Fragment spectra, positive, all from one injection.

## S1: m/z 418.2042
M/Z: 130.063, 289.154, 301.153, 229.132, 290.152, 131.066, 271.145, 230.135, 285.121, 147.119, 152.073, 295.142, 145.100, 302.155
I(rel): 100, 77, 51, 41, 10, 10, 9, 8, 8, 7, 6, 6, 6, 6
ann: C9H8N+, -, -, -, C20H20NO+ (loss of C3H12O3S), -, -, -, -, C8H19S+, C5H14NO2S+, -, C11H13+, -
Best ion formula, uncertain: C23H32NO4S+. The call may need more than this one scan. tR 235 s.

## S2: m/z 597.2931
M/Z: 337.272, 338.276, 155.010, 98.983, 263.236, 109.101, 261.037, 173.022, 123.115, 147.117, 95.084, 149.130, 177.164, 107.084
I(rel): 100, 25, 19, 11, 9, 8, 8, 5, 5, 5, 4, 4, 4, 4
ann: -, -, -, -, -, C8H13+, -, -, -, C11H15+, -, -, C13H21+, -
Best ion formula, uncertain: C28H46NaO12+. The call may need more than this one scan. tR 283 s.

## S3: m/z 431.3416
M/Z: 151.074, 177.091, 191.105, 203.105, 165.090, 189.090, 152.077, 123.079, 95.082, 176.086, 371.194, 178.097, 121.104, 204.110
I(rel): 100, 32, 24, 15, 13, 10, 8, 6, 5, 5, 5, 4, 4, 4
ann: C9H11O2+, C11H13O2+, C12H15O2+, C13H15O2+, C10H13O2+, C12H13O2+, -, C8H11O+, -, -, -, -, -, -
Best ion formula, uncertain: C24H47O6+. The call may need more than this one scan. tR 459 s.
Ranked candidates for C24H46O6 [M+H]+: 0.26 Sorbitan stearate, CCCCCCCCCCCCCCCCCC(=O)OCC(O)C1OCC(O)C1O; 0.04 2-[2-(2-octadecanoyloxyethoxy)ethoxy]acetic acid, CCCCCCCCCCCCCCCCCC(=O)OCCOCCOCC(=O)O; 0.70 none of these

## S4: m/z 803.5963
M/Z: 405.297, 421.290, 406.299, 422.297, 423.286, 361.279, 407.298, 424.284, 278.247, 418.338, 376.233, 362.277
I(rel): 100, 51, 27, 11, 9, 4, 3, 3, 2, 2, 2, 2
Best ion formula, uncertain: C50H79N2O6+. This ion alone may not settle the call. tR 621 s.

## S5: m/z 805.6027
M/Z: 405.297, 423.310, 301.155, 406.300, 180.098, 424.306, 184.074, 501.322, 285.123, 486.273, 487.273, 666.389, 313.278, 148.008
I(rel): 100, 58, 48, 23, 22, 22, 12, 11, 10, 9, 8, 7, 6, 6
ann: C25H41O4+, C25H43O5+, C22H21O+, -, -, -, -, C23H49O11+, -, -, C21H43O12+, -, -, -
Best ion formula, uncertain: C44H85O12+. This ion alone may not settle the call. tR 659 s.

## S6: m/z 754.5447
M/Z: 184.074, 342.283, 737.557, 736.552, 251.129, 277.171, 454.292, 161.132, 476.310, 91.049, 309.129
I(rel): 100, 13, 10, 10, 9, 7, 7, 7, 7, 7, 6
ann: -, C23H36NO+, -, -, C14H19O4+, -, C21H45NO7P+, C12H17+, C24H47NO6P+, -, -
Best ion formula, uncertain: C42H77NO8P+. tR 722 s.

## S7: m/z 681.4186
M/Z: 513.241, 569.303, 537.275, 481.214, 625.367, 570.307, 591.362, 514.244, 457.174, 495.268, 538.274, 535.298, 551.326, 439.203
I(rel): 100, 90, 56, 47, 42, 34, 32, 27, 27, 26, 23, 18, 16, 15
ann: -, -, -, C26H34NaO7+, -, -, -, -, C20H26N4NaO7+, -, C29H41NNaO7+ (loss of C7H17N3), -, -, -
Best ion formula, uncertain: C36H58N4NaO7+. The call may need more than this one scan. tR 813 s.
Ranked candidates for C36H58N4O7 [M+Na]+: 0.27 Fusaristatin A, C=C1NC(=O)C(C)C(CCC(C)C(=O)C=CC(C)=CCCC(C)CCCCCC)OC(=O)C(CCC(N)=O)NC(=O)C(C)CNC1=O; 0.73 none of these

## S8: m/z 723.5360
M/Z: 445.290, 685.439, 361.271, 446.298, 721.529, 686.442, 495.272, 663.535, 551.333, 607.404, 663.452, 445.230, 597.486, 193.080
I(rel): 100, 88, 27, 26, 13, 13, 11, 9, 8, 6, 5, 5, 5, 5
Best ion formula, uncertain: C40H76NaO9+. This ion alone may not settle the call. tR 905 s.

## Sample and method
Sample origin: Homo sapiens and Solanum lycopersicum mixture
MS platform: maXis
Material: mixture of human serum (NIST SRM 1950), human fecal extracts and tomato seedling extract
Extract: 70/30 methanol/water, SPE Oasis HLB
Serum percent: 0
Title: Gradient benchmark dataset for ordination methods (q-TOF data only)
Keywords: Non targeted LC-MS/MS, metabolomics, Benchmarking dataset, Gradient benchmarking dataset, Pyramid benchmarking dataset
Accession: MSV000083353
